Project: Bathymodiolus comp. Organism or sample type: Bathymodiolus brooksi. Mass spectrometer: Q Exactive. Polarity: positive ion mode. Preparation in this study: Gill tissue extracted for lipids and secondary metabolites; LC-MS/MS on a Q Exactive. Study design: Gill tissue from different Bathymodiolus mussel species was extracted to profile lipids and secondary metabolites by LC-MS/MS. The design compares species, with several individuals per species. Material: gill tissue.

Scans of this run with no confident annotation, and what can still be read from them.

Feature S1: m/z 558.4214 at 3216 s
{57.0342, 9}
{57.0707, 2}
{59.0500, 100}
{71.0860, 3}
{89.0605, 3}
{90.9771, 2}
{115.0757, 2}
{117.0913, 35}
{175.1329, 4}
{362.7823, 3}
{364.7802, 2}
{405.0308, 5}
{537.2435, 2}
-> [M+NH4]+ of C27H56O10; best candidate, uncertain: PPG (9), CC(O)COC(C)COC(C)COC(C)COC(C)COC(C)COC(C)COC(C)COC(C)CO. Class: Organooxygen compounds. Confidence 0.58.
Peak formulas, by exact mass: 117.0913 C6H13O2+ | 59.0500 C3H7O+ | 57.0342 C3H5O+
Possible structures for C27H56O10 [M+NH4]+ (probability): PPG (9), CC(O)COC(C)COC(C)COC(C)COC(C)COC(C)COC(C)COC(C)COC(C)CO, p=0.58 | something else, p=0.42

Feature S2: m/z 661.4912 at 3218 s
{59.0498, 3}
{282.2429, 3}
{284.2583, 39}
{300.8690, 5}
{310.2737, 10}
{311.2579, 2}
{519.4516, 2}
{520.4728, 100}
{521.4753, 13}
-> Likely formula C35H69N2O7P ([M+H]+, ion C35H70N2O7P+). Confidence 0.84.
Peak formulas, by exact mass: 520.4728 C33H62NO3+ | 284.2583 C17H34NO2+

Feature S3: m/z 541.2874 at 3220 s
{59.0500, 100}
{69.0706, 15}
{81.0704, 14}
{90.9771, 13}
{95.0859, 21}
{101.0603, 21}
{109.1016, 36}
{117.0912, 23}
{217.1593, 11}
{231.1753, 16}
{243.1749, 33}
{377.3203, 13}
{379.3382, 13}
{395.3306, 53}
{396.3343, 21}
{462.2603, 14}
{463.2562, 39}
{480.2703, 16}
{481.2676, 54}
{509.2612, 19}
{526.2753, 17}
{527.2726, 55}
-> Losses from the precursor: C2H4O2 to 481.2676. Small ions: 117.0912 C6H13O2+, 109.1016 C8H13+, 101.0603 C5H9O2+, 95.0859 C7H11+, 81.0704 C6H9+, 69.0706 C5H9+.

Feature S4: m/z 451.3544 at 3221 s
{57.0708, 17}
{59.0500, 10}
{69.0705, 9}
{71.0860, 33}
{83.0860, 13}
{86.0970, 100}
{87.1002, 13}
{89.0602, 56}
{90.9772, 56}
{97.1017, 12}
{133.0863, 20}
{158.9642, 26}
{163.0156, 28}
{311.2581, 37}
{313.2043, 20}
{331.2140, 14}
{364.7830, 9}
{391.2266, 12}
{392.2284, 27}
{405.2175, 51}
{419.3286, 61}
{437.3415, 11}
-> Losses from the precursor: CH4O to 419.3286. Small ions: 133.0863 C6H13O3+, 97.1017 C7H13+, 89.0602 C4H9O2+, 86.0970 C5H12N+, 83.0860 C6H11+, 71.0860 C5H11+, 69.0705 C5H9+. Commonly read as 133.0863 (polyethylene glycol unit), 89.0602 (polyethylene glycol unit), though other structures fit.

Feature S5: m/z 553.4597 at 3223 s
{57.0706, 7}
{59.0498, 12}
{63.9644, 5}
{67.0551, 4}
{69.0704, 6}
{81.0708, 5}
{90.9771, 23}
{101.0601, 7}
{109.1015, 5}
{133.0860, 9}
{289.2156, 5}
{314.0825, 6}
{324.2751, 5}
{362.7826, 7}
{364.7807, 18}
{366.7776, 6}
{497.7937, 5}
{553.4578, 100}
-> Small ions: 133.0860 C6H13O3+, 109.1015 C8H13+, 101.0601 C5H9O2+, 69.0704 C5H9+, 59.0498 C3H7O+. Commonly read as 133.0860 (polyethylene glycol unit), though other structures fit.

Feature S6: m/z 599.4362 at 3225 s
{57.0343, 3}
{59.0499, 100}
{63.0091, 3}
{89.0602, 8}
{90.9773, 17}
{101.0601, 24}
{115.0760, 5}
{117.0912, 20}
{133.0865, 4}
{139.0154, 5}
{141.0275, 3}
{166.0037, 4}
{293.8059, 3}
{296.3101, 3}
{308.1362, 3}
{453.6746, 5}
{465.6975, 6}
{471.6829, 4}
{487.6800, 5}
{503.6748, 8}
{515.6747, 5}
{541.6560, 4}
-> Tentatively PPG (10), CC(O)COC(C)COC(C)COC(C)COC(C)COC(C)COC(C)COC(C)COC(C)COC(C)CO or a related isomer (C30H62O11, [M+H]+). This ion alone may not settle the call. Confidence 0.54.
Peak formulas, by exact mass: 133.0865 C6H13O3+ | 117.0912 C6H13O2+ | 115.0760 C6H11O2+ | 101.0601 C5H9O2+ | 89.0602 C4H9O2+ | 59.0499 C3H7O+

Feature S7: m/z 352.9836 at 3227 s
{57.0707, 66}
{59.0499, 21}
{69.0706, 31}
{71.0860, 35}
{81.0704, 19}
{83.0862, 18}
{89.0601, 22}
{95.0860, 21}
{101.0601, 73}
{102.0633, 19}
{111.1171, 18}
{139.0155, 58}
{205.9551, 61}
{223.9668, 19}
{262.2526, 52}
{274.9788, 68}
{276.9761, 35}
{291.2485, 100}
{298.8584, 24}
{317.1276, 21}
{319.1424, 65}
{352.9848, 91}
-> Small ions: 111.1171 C8H15+, 101.0601 C5H9O2+, 95.0860 C7H11+, 89.0601 C4H9O2+, 83.0862 C6H11+, 81.0704 C6H9+, 71.0860 C5H11+, 69.0706 C5H9+. Commonly read as 89.0601 (polyethylene glycol unit), though other structures fit.

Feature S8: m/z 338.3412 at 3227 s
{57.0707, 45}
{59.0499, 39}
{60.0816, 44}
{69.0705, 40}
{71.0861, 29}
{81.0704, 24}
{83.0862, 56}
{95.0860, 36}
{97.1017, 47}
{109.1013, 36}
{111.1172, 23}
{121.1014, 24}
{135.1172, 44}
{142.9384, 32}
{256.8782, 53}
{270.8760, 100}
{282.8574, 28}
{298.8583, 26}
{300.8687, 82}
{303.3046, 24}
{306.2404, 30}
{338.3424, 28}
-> Composition C22H44NO+; not identified further. Confidence 0.99.
Peak formulas, by exact mass: 338.3424 precursor | 135.1172 C10H15+ | 121.1014 C9H13+ | 111.1172 C8H15+ | 109.1013 C8H13+ | 97.1017 C7H13+ | 95.0860 C7H11+ | 83.0862 C6H11+ | 81.0704 C6H9+ | 71.0861 C5H11+ | 69.0705 C5H9+ | 60.0816 C3H10N+ | 59.0499 C3H7O+ | 57.0707 C4H9+

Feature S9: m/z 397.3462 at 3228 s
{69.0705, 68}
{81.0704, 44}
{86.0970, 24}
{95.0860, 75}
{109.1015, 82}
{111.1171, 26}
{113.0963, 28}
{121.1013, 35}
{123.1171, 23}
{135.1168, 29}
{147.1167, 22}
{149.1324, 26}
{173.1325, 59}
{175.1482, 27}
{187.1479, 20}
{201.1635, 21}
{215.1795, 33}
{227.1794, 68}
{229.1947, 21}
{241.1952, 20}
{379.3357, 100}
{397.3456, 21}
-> Small ions: 173.1325 C13H17+, 135.1168 C10H15+, 123.1171 C9H15+, 121.1013 C9H13+, 113.0963 C7H13O+, 111.1171 C8H15+, 109.1015 C8H13+, 95.0860 C7H11+, 86.0970 C5H12N+, 81.0704 C6H9+, 69.0705 C5H9+. Commonly read as 86.0970 (leucine or isoleucine immonium), though other structures fit.

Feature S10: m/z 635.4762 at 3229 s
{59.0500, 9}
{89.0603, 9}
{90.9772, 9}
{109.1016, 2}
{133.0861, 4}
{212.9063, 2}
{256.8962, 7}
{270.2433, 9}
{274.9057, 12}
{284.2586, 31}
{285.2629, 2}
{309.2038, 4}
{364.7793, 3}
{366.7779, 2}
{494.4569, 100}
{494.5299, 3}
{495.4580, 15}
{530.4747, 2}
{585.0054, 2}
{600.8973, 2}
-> Probably PE-Cer 31:1;O3, C33H67N2O7P, as [M+H]+. Confidence 0.72.
Peak formulas, by exact mass: 494.4569 C31H60NO3+ | 284.2586 C17H34NO2+ | 270.2433 C16H32NO2+ | 59.0500 C3H7O+

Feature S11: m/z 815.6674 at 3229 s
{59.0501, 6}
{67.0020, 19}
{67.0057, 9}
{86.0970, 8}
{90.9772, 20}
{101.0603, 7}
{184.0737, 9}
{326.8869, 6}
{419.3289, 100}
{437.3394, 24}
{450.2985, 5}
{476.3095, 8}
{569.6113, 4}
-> Composition C56H88NaO2+; not identified further. This scan alone may not settle the call. Confidence 0.93.
Peak formulas, by exact mass: 437.3394 C28H46NaO2+ | 419.3289 C28H44NaO+ | 101.0603 C5H9O2+ | 59.0501 C3H7O+

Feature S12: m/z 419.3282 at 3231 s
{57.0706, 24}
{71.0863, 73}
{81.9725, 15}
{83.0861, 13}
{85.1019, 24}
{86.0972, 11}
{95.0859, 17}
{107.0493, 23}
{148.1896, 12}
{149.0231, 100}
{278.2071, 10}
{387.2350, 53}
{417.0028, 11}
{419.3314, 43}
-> Small ions: 107.0493 C7H7O+, 95.0859 C7H11+, 86.0972 C5H12N+, 85.1019 C6H13+, 83.0861 C6H11+.

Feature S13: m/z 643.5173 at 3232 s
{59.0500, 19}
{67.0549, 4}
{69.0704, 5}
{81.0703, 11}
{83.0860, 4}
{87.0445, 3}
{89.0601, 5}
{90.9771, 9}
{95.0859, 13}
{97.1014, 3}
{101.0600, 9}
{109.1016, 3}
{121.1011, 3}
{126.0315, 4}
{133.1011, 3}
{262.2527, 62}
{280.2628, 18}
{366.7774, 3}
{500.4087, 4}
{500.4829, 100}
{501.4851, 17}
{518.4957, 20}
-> Tentatively CCCCCCCCCC=CCCC=CC(O)C(COP(=O)(O)CCN)NC(=O)CCCCCCCCCCCCCCC or a related isomer (C36H71N2O5P, [M+H]+). Class: Sphingolipids. Confidence 0.52.
Peak formulas, by exact mass: 518.4957 C34H64NO2+ | 500.4829 C34H62NO+ | 126.0315 C2H9NO3P+ | 101.0600 C5H9O2+ | 95.0859 C7H11+ | 83.0860 C6H11+ | 81.0703 C6H9+ | 69.0704 C5H9+ | 67.0549 C5H7+ | 59.0500 C3H7O+
Possible structures for C36H71N2O5P [M+H]+ (probability): CCCCCCCCCC=CCCC=CC(O)C(COP(=O)(O)CCN)NC(=O)CCCCCCCCCCCCCCC, p=0.37 | something else, p=0.63

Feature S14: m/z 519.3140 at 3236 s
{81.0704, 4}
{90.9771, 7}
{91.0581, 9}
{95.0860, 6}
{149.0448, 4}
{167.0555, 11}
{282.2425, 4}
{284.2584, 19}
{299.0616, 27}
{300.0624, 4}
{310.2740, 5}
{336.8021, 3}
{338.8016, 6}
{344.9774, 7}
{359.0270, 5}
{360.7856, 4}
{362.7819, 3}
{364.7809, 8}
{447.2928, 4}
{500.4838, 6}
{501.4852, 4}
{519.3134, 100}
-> Reads as siloxane background ion. This scan alone may not settle the call. Confidence 0.93.

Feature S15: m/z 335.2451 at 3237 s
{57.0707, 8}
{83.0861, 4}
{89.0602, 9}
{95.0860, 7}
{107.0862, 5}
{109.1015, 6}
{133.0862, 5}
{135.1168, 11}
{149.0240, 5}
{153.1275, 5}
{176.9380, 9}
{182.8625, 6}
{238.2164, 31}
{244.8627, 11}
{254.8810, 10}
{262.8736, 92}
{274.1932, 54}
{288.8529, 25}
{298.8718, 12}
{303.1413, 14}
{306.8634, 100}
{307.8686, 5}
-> Small ions: 109.1015 C8H13+, 95.0860 C7H11+, 89.0602 C4H9O2+.
